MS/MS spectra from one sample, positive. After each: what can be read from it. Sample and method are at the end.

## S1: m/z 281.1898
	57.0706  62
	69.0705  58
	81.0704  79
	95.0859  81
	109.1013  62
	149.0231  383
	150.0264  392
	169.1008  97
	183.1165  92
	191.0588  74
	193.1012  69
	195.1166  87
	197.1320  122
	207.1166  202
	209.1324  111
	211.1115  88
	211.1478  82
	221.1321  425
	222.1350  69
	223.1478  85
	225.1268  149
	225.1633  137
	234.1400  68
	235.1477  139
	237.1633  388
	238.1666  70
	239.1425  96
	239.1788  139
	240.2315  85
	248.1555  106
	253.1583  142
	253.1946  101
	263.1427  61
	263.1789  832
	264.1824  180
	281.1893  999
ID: Low-mass fragments fit 169.1008 C13H13+, 109.1013 C8H13+, 95.0859 C7H11+. Observed at 2750 s.

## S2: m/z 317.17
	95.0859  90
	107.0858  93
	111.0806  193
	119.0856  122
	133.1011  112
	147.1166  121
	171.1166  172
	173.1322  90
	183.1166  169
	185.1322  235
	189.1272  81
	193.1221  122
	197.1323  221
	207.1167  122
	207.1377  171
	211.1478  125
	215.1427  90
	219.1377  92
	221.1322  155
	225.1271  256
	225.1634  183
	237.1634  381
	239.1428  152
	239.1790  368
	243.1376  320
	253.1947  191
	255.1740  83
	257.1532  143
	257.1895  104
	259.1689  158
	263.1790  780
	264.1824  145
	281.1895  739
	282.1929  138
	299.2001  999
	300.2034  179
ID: Low-mass fragments fit 133.1011 C10H13+, 119.0856 C9H11+, 111.0806 C7H11O+, 107.0858 C8H11+, 95.0859 C7H11+. Observed at 2750 s.

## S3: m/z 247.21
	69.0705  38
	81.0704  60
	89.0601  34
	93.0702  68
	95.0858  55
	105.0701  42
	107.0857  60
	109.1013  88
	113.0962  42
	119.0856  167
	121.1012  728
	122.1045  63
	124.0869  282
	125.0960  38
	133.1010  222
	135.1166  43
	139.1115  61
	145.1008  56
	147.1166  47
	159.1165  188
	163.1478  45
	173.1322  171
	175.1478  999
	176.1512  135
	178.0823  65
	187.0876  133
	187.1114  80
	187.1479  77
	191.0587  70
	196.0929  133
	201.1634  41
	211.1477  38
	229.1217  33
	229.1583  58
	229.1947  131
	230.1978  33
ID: Not annotated. Observed at 2751 s.

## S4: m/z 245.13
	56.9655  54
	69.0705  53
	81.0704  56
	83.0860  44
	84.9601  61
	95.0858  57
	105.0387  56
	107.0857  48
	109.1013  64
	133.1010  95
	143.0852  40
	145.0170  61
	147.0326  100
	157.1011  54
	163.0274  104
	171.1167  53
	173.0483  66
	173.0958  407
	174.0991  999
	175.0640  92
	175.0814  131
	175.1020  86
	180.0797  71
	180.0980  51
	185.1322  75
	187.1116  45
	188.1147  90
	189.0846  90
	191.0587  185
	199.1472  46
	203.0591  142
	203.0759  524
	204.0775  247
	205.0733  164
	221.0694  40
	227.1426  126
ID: Low-mass fragments fit 171.1167 C13H15+, 157.1011 C12H13+, 133.1010 C10H13+, 109.1013 C8H13+, 95.0858 C7H11+. Observed at 2751 s.

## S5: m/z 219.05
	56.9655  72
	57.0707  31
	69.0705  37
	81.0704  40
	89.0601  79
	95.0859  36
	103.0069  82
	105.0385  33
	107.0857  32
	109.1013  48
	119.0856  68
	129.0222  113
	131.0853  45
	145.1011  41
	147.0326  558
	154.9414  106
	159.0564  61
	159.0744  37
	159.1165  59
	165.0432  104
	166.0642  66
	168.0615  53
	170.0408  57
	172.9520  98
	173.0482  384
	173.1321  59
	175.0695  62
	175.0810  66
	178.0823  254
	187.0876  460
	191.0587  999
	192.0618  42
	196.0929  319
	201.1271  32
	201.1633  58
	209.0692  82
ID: Low-mass fragments fit 89.0601 C4H9O2+. Observed at 2752 s.

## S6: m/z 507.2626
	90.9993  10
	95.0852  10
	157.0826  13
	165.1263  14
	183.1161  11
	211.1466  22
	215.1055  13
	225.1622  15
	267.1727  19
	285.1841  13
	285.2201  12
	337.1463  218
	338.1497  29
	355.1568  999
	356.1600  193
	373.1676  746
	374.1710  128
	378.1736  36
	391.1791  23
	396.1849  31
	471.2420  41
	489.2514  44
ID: No confident match or formula. Observed at 2753 s.

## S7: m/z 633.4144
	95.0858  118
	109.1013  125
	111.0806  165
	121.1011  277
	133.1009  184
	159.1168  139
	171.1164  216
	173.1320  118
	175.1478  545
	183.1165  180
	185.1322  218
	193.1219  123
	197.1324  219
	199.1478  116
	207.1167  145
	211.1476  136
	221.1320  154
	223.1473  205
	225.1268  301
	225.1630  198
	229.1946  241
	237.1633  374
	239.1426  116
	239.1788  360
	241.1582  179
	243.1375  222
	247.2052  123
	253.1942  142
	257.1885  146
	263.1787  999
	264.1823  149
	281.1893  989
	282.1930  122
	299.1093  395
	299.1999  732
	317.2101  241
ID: Low-mass fragments fit 173.1320 C13H17+, 171.1164 C13H15+, 159.1168 C12H15+, 133.1009 C10H13+, 121.1011 C9H13+, 111.0806 C7H11O+, 109.1013 C8H13+, 95.0858 C7H11+. Observed at 2756 s.

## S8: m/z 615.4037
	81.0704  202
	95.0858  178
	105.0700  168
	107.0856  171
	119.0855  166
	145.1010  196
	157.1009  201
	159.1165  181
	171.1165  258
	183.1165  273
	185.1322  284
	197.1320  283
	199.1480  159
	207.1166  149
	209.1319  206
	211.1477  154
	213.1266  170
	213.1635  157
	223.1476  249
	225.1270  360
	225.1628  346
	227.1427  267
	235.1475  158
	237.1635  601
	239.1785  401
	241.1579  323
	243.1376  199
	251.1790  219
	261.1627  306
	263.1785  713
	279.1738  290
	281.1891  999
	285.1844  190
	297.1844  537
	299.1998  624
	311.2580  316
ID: Low-mass fragments fit 171.1165 C13H15+, 159.1165 C12H15+, 157.1009 C12H13+, 145.1010 C11H13+, 119.0855 C9H11+, 107.0856 C8H11+, 105.0700 C8H9+, 95.0858 C7H11+. Observed at 2756 s.

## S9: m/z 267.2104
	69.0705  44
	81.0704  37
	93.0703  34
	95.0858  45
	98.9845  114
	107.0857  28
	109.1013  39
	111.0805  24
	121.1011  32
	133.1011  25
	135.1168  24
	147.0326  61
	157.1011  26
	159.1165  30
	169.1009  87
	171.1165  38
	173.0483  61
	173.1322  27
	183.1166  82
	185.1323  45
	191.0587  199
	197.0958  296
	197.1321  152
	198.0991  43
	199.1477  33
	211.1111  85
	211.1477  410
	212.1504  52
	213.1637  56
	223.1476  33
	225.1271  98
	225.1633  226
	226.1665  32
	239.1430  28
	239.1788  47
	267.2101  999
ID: Low-mass fragments fit 173.1322 C13H17+, 171.1165 C13H15+, 169.1009 C13H13+, 159.1165 C12H15+, 157.1011 C12H13+, 135.1168 C10H15+, 133.1011 C10H13+, 121.1011 C9H13+, 109.1013 C8H13+, 107.0857 C8H11+, 95.0858 C7H11+. Observed at 2757 s.

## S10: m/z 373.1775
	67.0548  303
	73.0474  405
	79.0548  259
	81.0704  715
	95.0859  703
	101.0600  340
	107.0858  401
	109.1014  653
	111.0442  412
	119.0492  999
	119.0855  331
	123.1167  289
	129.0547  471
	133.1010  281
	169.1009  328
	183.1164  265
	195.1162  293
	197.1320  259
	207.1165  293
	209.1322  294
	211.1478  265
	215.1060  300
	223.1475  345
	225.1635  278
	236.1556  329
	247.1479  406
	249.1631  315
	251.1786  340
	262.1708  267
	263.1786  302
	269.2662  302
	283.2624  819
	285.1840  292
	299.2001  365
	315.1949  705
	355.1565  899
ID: Low-mass fragments fit 169.1009 C13H13+, 133.1010 C10H13+, 129.0547 C6H9O3+, 123.1167 C9H15+, 119.0855 C9H11+, 111.0442 C6H7O2+, 109.1014 C8H13+, 107.0858 C8H11+, 101.0600 C5H9O2+. Observed at 2758 s.

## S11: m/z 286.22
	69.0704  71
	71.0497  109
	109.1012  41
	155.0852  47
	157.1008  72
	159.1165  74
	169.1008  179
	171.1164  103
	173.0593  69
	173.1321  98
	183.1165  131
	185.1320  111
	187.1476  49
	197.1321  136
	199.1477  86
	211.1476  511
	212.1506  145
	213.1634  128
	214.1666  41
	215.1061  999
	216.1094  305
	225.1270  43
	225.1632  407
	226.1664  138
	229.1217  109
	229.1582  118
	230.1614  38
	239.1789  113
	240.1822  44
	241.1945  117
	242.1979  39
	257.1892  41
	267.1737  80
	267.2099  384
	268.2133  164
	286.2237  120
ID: Unassigned. Observed at 2758 s.

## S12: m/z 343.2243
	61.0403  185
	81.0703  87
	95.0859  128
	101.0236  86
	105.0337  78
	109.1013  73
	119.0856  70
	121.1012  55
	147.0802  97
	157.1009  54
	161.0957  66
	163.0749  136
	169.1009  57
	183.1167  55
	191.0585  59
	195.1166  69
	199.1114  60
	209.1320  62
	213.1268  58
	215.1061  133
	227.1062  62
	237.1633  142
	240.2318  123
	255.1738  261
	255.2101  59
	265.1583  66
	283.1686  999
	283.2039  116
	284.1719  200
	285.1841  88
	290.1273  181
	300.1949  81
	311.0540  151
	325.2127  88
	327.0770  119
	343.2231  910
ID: Low-mass fragments fit 121.1012 C9H13+, 119.0856 C9H11+, 109.1013 C8H13+, 101.0236 C4H5O3+, 95.0859 C7H11+. Observed at 2759 s.

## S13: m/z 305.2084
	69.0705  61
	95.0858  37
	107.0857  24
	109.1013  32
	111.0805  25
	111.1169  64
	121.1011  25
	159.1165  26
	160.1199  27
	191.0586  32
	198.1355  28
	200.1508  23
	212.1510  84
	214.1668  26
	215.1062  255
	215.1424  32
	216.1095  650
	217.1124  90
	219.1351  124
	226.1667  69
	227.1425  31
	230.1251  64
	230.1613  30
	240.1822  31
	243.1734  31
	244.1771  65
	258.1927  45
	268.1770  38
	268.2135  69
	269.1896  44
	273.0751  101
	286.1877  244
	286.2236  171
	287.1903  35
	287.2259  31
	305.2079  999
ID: Low-mass fragments fit 111.1169 C8H15+, 95.0858 C7H11+. Observed at 2759 s.

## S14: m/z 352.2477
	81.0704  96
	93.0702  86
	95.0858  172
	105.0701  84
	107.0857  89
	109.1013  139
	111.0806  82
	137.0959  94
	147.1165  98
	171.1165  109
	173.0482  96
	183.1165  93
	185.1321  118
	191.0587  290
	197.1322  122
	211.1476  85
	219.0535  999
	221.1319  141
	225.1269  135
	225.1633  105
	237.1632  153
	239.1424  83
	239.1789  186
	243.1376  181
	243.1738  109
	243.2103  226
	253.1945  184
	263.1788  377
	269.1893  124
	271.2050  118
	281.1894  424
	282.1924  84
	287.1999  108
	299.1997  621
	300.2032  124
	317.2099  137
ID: Low-mass fragments fit 147.1165 C11H15+, 137.0959 C9H13O+, 111.0806 C7H11O+, 109.1013 C8H13+, 107.0857 C8H11+, 105.0701 C8H9+, 95.0858 C7H11+, 93.0702 C7H9+. Observed at 2760 s.

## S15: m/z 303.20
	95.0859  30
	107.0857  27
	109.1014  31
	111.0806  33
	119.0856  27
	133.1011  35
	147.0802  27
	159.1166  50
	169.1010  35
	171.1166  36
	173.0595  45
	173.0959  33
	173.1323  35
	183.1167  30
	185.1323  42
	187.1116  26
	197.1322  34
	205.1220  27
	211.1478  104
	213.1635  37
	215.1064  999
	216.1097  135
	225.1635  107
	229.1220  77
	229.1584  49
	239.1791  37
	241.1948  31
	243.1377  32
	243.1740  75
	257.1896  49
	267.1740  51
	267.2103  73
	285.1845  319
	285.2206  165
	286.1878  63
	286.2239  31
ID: Likely calcium adduct ion: CaC16H29N3+. Observed at 2760 s.

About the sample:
Source: Aspergillus wentii
Instrument: Q Exactive
Title: FAC-MS A terreus
